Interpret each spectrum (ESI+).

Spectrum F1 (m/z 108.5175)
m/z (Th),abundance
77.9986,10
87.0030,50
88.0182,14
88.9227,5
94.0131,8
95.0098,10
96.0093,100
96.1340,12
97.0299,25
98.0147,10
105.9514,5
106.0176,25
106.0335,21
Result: No confident match or formula. RT 746 s.

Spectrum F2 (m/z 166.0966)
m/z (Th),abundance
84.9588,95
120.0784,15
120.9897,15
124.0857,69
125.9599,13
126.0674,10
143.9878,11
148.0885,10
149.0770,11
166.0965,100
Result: C8H12N3O+; most likely C8H11N3O as [M+H]+. No structure assigned. RT 286 s.

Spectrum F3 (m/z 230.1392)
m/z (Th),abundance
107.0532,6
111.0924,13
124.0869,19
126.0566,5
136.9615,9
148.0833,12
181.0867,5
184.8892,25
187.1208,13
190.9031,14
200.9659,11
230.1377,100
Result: Ion formula probably C12H16N5+. This ion alone may not settle the call. RT 528 s.

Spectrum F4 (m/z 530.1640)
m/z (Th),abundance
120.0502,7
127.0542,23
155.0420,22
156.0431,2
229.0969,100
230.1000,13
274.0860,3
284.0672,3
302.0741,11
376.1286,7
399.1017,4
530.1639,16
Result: Low-mass fragments fit 127.0542 C10H7+. RT 162 s.

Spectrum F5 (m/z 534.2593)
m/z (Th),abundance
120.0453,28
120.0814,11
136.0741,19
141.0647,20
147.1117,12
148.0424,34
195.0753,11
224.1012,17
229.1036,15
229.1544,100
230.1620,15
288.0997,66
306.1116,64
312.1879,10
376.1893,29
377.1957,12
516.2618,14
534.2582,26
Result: Ion formula probably C22H40N5O8S+. Confidence 0.61. RT 111 s.
Possible structures for C22H39N5O8S [M+H]+ (probability): CC(C)CC(NC(=O)C1CCCN1C(=O)C(NC(=O)CNC(=O)C(N)CCS(C)=O)C(C)O)C(=O)O (in silico): 0.11 | other: 0.89
Annotated peaks: m/z 120.0453 C7H6NO+ | m/z 120.0814 C8H10N+ | m/z 141.0647 C6H9N2O2+ | m/z 147.1117 C6H15N2O2+ | m/z 148.0424 C5H10NO2S+ | m/z 195.0753 C9H11N2O3+ | m/z 224.1012 C10H14N3O3+ | m/z 229.1544 C11H21N2O3+ | m/z 306.1116 C11H20N3O5S+ | m/z 534.2582 C22H40N5O8S+ (precursor)

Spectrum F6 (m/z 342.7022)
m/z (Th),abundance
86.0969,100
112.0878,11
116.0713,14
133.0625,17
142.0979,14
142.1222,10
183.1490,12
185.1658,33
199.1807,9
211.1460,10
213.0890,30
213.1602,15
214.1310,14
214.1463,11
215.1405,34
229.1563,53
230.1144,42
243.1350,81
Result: Low-mass fragments fit 116.0713 C5H10NO2+, 86.0969 C5H12N+. Commonly read as 86.0969 (leucine or isoleucine immonium), though other structures fit. RT 151 s.

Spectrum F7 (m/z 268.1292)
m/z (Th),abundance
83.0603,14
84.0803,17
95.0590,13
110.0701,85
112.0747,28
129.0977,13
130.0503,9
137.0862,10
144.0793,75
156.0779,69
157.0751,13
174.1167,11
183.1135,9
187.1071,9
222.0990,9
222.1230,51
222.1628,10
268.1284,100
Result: C12H18N3O4+; most likely C12H17N3O4 as [M+H]+. No structure assigned. Confidence 0.89. RT 87 s.
Annotated peaks: m/z 83.0603 C4H7N2+ loss of C8H11NO4 | m/z 84.0803 C5H10N+ loss of C7H8N2O4 | m/z 95.0590 C5H7N2+ loss of C7H11NO4 | m/z 110.0701 C5H8N3+ loss of C7H10O4 | m/z 130.0503 C5H8NO3+ loss of C7H10N2O | m/z 144.0793 C10H10N+ loss of C2H8N2O4 | m/z 157.0751 C10H9N2+ loss of C2H9NO4 | m/z 183.1135 C9H15N2O2+ loss of C3H3NO2 | m/z 187.1071 C8H15N2O3+ loss of C4H3NO | m/z 222.1230 C11H16N3O2+ loss of CH2O2 | m/z 268.1284 C12H18N3O4+ (precursor)

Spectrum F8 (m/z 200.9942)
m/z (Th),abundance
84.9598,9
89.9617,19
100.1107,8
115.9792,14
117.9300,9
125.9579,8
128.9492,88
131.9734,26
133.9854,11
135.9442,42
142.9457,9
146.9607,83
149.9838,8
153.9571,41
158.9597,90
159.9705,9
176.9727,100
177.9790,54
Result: Reads as inorganic or metal-containing ion. Confidence 0.80. RT 632 s.

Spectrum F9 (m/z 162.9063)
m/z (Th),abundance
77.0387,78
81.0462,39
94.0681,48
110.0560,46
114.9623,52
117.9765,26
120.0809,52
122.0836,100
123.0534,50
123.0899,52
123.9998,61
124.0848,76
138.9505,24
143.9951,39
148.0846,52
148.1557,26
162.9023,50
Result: No annotation. RT 544 s.

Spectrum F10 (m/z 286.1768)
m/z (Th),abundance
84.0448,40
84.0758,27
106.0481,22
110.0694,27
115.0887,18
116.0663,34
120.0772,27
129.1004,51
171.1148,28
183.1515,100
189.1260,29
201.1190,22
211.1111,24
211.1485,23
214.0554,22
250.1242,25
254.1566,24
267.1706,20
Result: Low-mass fragments fit 106.0481 C3H8NO3+, 84.0448 C4H6NO+. Commonly read as 84.0448 (glutamate or glutamine fragment), though other structures fit. RT 73 s.

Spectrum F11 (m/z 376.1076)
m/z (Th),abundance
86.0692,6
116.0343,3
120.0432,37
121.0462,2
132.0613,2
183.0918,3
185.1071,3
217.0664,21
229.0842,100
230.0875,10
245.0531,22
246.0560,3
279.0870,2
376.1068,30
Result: Not annotated. RT 155 s.

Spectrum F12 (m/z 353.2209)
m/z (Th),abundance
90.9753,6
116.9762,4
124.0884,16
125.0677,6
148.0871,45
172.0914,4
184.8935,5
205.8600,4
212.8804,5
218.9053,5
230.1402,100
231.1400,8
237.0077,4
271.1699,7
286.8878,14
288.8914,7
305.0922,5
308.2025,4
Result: Ranked ion formulas (unconfirmed): C22H29N2O2+ 0.21. RT 601 s.

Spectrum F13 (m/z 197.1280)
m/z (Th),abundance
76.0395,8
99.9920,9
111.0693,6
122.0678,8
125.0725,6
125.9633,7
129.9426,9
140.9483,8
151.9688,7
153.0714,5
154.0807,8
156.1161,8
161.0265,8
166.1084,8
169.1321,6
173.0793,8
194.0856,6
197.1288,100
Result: Ion formula probably C10H17N2O2+. This scan alone may not settle the call. RT 298 s.

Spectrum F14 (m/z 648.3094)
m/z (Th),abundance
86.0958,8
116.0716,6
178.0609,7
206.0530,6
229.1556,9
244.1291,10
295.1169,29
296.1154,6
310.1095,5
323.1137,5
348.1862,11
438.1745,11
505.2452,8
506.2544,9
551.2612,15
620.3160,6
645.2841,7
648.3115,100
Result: C31H43N7NaO7+; most likely C31H43N7O7 as [M+Na]+. No structure assigned. This ion alone may not settle the call. Confidence 0.89. RT 189 s.
Annotated peaks: m/z 86.0958 C5H12N+ | m/z 116.0716 C5H10NO2+ | m/z 620.3160 C30H43N7NaO6+ loss of CO | m/z 648.3115 C31H43N7NaO7+ (precursor)

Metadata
Organism listed for the study: Escherichia coli
MS platform: maXis 4G
Preparation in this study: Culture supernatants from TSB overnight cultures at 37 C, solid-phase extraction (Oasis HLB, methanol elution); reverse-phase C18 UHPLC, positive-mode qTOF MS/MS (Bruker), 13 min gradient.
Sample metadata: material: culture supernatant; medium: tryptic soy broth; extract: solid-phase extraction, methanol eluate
Title: AMG Bloom Attack
